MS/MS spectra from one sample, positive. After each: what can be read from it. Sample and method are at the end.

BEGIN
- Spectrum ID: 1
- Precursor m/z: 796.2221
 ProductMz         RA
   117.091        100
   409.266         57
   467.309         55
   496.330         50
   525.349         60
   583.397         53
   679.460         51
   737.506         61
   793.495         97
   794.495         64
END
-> By mass alone: 117.091 C6H13O2+. It comes off at 10.6 min.

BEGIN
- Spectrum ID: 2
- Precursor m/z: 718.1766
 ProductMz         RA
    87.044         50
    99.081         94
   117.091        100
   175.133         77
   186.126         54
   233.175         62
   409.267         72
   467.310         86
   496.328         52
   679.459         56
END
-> By mass alone: 117.091 C6H13O2+, 99.081 C6H11O+, 87.044 C4H7O2+. It comes off at 10.9 min.

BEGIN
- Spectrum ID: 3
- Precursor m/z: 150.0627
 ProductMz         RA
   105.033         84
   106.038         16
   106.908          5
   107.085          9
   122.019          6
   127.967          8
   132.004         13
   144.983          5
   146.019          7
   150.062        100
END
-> Composition C9H9O2+; not identified further. What was isolated is the M+1 isotope of that ion. Confidence 0.95. It comes off at 11.7 min.

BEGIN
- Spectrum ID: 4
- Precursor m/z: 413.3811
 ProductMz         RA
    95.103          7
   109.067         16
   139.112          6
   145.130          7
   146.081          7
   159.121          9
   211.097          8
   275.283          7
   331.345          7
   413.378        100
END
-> By mass alone: 146.081 C6H12NO3+, 139.112 C9H15O+. It comes off at 9.8 min.

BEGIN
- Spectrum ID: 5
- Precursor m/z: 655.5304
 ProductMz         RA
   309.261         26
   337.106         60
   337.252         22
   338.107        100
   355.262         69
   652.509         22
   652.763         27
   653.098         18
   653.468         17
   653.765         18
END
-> Composition C42H71O5+; not identified further. It comes off at 9.8 min.

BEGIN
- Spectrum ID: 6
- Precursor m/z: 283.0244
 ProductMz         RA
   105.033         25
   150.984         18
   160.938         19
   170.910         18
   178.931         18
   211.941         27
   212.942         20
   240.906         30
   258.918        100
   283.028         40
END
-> Likely inorganic or metal-containing ion. Confidence 0.65. It comes off at 11.3 min.

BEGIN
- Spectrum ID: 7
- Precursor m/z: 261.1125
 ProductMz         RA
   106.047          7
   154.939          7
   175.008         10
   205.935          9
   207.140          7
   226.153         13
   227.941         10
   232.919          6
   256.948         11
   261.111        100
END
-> Tentative composition C15H17O4+. This scan alone may not settle the call. It comes off at 11.3 min.

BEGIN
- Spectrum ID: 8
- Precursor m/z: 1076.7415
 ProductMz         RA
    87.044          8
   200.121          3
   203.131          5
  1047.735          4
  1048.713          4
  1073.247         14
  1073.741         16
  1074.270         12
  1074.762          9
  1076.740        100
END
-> Losses from the precursor: C2H4 to 1048.713. By mass alone: 87.044 C4H7O2+. It comes off at 10.8 min.

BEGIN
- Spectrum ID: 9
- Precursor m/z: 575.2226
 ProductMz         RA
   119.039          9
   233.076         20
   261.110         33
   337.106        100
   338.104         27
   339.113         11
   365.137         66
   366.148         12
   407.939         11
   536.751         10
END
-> C31H36NaO9+; most likely C31H36O9 as [M+Na]+. No structure assigned. This scan alone may not settle the call. Confidence 0.73. It comes off at 11.8 min.
Peak formulas, by exact mass: 261.110 C13H18NaO4+; 337.106 C20H17O5+; 366.148 C22H22O5+•

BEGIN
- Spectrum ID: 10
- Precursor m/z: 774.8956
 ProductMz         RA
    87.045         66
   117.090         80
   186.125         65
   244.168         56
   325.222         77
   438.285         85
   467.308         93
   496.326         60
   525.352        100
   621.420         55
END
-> By mass alone: 87.045 C4H7O2+. It comes off at 9.8 min.

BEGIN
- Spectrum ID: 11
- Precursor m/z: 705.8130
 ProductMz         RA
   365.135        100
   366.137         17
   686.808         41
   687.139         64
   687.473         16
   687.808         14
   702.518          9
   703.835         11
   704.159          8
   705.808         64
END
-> Unknown. It comes off at 10.4 min.

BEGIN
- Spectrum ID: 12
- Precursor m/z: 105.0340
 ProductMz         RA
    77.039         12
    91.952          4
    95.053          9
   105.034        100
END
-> Composition C7H5O+; not identified further. It comes off at 12.2 min.

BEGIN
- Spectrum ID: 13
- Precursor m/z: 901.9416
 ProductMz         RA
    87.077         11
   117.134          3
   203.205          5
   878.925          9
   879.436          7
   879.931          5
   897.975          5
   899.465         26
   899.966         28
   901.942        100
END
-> Unknown. It comes off at 9.5 min.

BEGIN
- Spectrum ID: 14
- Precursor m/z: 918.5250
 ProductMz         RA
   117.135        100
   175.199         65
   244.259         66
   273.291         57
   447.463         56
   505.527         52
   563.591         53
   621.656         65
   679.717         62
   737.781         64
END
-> No confident match or formula. It comes off at 9.6 min.

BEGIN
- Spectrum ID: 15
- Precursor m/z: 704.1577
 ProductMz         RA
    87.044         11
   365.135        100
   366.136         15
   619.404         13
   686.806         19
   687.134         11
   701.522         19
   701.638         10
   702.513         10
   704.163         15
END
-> Tentative formulas, best first: C27H31FN3O18+, score 0.97. Assuming C27H31FN3O18+: main product ions: 687.134 C27H28FN2O18+, 87.044 C4H7O2+. It comes off at 10.4 min.

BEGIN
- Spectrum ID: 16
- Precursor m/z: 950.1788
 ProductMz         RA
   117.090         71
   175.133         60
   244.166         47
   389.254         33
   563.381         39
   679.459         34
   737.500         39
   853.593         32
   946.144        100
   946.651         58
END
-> Not annotated. It comes off at 9.8 min.

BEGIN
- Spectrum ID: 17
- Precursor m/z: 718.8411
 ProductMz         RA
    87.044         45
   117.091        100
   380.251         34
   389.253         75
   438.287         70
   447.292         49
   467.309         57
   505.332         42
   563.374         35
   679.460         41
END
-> By mass alone: 87.044 C4H7O2+. It comes off at 10.8 min.

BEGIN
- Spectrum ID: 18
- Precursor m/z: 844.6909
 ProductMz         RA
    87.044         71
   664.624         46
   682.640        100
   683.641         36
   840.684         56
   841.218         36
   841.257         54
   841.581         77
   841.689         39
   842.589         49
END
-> Tentative composition C48H94NO10+. This scan alone may not settle the call. It comes off at 10.6 min.

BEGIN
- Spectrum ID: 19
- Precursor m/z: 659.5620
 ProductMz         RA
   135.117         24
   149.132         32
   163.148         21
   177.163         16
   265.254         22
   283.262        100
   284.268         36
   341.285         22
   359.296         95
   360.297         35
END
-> C42H75O5+; most likely C42H74O5 as [M+H]+. No structure assigned. Confidence 0.84. It comes off at 9.7 min.
Peak formulas, by exact mass: 135.117 C10H15+; 149.132 C11H17+; 163.148 C12H19+; 177.163 C13H21+; 283.262 C18H35O2+; 341.285 C24H37O+; 359.296 C24H39O2+

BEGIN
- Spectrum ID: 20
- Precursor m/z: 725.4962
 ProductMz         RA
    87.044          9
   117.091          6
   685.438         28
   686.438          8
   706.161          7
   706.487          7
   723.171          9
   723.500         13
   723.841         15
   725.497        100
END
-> By mass alone: 117.091 C6H13O2+, 87.044 C4H7O2+. It comes off at 10.8 min.

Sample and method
Sample origin: Homo sapiens
Instrument: maXis
Material: feces
Study: Danone fermentation study
Accession: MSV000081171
